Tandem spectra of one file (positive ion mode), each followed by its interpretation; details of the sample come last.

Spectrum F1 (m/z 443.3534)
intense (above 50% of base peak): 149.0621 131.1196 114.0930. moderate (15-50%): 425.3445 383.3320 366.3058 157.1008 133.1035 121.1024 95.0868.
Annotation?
The ion is C29H47O3+. Much of the strong signal is not assigned to this ion. Eluted at 300 s.

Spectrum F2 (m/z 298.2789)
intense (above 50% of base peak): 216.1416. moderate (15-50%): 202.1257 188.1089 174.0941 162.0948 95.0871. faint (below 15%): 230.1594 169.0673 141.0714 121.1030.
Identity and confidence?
No confident formula. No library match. Eluted at 302 s.

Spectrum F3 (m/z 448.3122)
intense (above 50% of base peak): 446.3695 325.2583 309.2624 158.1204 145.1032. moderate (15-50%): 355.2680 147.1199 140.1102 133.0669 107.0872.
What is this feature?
No confident formula. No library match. Eluted at 303 s.

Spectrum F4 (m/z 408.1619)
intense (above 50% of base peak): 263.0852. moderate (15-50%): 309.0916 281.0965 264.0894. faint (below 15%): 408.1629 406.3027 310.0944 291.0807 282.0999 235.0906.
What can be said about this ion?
Ranked ion formulas (unconfirmed): C19H26N3O5S+, score 0.13. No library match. Eluted at 304 s.

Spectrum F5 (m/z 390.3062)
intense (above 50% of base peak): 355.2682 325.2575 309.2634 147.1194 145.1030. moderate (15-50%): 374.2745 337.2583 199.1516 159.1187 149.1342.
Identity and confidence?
Losses from the precursor: H2O + NH3 to 355.2682. No confident formula. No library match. Eluted at 306 s.

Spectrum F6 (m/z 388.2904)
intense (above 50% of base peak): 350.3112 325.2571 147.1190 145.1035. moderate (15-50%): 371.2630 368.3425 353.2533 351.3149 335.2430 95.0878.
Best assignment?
Losses from the precursor: NH3 to 371.2630, H2O + NH3 to 353.2533. No confident formula. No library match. Eluted at 308 s.

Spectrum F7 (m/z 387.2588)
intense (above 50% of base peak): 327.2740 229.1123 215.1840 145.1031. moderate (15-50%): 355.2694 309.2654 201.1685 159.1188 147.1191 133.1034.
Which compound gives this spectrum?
No confident formula. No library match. Eluted at 318 s.

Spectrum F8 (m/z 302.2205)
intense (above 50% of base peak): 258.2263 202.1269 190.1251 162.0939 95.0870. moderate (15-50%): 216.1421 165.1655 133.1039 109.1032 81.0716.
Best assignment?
No confident formula. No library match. Eluted at 322 s.

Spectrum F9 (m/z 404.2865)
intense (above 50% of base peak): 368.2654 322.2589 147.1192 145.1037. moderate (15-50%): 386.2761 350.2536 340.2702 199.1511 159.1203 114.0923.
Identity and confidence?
Losses from the precursor: H2O to 386.2761, 2 H2O to 368.2654, 3 H2O to 350.2536, CH2O2 + H2O to 340.2702. Low-mass fragments fit 114.0923 C6H12NO+. No confident formula. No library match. Eluted at 325 s.

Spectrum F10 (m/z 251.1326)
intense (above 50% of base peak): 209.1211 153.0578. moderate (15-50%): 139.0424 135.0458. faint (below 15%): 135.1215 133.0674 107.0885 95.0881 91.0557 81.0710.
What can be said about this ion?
Losses from the precursor: C2H2O to 209.1211. Low-mass fragments fit 81.0710 C6H9+. No confident formula. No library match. Eluted at 326 s.

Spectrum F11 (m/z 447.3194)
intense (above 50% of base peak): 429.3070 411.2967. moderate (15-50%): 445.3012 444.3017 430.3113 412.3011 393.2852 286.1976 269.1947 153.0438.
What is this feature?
Losses from the precursor: H2O to 429.3070, 2 H2O to 411.2967. No confident formula. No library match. Eluted at 329 s.

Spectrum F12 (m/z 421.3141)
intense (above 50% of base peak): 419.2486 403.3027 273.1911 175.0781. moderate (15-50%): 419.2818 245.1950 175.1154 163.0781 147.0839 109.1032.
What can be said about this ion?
Losses from the precursor: H2O to 403.3027. No confident formula. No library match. Eluted at 330 s.

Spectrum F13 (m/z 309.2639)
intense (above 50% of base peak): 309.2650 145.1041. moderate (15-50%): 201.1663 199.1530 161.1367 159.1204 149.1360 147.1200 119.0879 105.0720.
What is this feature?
No confident formula. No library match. Eluted at 339 s.

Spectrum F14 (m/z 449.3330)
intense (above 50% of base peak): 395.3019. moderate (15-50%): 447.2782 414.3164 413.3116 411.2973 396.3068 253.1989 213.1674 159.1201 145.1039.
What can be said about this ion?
Losses from the precursor: 2 H2O to 413.3116, 3 H2O to 395.3019. No confident formula. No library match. Eluted at 343 s.

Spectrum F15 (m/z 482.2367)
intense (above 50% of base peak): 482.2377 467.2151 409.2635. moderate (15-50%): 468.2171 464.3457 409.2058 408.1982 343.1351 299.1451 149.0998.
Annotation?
No confident formula. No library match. Eluted at 343 s.

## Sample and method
Sample origin: Homo sapiens
Acquired on: impact
Material: feces
Extract: methanol-water (1:1)
Method: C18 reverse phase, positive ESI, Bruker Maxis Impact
Clinical group: healthy
Title: SEED Grants - - Fecal
